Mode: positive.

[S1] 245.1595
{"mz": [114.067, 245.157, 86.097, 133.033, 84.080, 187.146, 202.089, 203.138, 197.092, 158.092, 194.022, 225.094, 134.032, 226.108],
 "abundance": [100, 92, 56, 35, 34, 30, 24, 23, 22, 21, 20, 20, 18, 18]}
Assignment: Small ions: 158.092 C6H12N3O2+. Eluted at 1.3 min.

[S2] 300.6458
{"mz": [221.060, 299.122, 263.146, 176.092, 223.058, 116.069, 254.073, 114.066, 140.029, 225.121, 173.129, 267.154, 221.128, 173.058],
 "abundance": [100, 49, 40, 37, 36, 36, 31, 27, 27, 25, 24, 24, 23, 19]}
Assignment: Not annotated. Eluted at 0.9 min.

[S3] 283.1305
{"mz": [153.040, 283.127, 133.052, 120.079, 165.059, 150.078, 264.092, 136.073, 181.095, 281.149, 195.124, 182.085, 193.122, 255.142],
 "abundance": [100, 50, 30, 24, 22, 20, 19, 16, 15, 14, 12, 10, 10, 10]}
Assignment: No confident match or formula. Eluted at 0.7 min.

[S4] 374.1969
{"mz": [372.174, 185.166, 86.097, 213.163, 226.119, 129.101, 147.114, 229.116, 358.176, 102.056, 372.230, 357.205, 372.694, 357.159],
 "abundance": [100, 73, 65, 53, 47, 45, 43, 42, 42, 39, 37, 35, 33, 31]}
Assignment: Small ions: 86.097 C5H12N+. Eluted at 1.2 min.

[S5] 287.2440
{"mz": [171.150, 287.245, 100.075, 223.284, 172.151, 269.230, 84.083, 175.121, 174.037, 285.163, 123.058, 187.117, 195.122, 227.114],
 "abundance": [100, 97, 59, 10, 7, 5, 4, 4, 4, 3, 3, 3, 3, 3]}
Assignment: Small ions: 171.150 C9H19N2O+. Formula candidates: C14H31N4O2+, score 0.39. Eluted at 0.3 min.

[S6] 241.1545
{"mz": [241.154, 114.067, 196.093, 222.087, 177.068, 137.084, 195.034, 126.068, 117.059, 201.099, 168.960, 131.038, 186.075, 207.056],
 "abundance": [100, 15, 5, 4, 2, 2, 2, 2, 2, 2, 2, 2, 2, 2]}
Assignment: Tentative composition C12H21N2O3+. Eluted at 0.5 min.

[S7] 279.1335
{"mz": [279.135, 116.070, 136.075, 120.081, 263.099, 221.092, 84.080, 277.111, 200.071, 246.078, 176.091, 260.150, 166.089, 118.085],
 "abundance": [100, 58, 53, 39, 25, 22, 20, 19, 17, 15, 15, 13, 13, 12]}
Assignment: Small ions: 120.081 C8H10N+, 116.070 C5H10NO2+, 84.080 C5H10N+. Formula candidates: C14H19N2O4+, score 0.32. Eluted at 1.3 min.

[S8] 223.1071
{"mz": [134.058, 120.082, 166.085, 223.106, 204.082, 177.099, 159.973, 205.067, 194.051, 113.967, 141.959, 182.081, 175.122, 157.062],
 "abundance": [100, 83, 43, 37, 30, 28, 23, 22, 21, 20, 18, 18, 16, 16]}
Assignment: Tentative composition C11H15N2O3+. Eluted at 1.3 min.

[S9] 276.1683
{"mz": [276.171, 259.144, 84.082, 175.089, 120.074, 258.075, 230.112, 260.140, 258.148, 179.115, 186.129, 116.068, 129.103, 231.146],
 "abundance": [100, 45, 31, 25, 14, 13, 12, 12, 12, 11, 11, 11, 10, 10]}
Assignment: Mass differences fit CH3NO to 231.146. Small ions: 129.103 C6H13N2O+. Eluted at 1.3 min.

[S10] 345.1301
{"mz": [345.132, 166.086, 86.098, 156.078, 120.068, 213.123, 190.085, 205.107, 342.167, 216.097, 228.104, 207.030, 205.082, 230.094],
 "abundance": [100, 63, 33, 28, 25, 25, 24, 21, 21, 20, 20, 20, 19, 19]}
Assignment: No annotation. Eluted at 0.8 min.

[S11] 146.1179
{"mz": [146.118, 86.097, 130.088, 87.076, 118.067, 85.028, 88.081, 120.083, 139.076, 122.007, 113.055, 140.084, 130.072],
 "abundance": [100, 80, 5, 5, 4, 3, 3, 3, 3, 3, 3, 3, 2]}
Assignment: Ion formula C7H16NO2+; adduct and structure open. A better scan would help confirm this. Eluted at 1.3 min.
Assigned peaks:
146.118 C7H16NO2+ precursor
86.097 C5H12N+ (loss of C2H4O2)

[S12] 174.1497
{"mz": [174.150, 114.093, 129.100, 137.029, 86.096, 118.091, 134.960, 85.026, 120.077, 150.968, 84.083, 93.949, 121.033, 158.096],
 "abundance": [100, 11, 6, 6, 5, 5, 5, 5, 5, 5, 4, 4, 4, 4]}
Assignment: Small ions: 86.096 C5H12N+. Eluted at 0.7 min.

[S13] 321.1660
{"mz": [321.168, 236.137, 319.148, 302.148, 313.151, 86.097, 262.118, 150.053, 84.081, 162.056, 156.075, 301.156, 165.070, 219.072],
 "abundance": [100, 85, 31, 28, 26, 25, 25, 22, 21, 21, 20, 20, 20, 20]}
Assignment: Tentative composition C13H25N2O7+. The call may need more than this one scan. Eluted at 1.2 min.

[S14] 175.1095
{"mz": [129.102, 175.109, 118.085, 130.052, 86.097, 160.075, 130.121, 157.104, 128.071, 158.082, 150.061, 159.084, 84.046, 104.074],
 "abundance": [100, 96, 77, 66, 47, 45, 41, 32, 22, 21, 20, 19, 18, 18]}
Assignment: Mass differences fit NH3 to 158.082, C2H7N to 130.052, C3H9NO2 to 84.046. Small ions: 128.071 C6H10NO2+, 86.097 C5H12N+. Eluted at 0.5 min.

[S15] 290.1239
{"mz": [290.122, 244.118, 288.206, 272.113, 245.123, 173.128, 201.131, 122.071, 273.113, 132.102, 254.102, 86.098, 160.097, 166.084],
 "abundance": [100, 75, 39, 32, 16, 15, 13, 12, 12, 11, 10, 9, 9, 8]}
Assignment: Mass differences fit CH2O2 to 244.118. Small ions: 160.097 C7H14NO3+, 132.102 C6H14NO2+, 122.071 C6H8N3+. Eluted at 0.5 min.

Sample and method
Organism or sample type: Mus musculus
Instrument: maXis
Run details: material: cecum; treatment: Streptococcus with saline
Dataset: CalTech murine model autism study
Tags: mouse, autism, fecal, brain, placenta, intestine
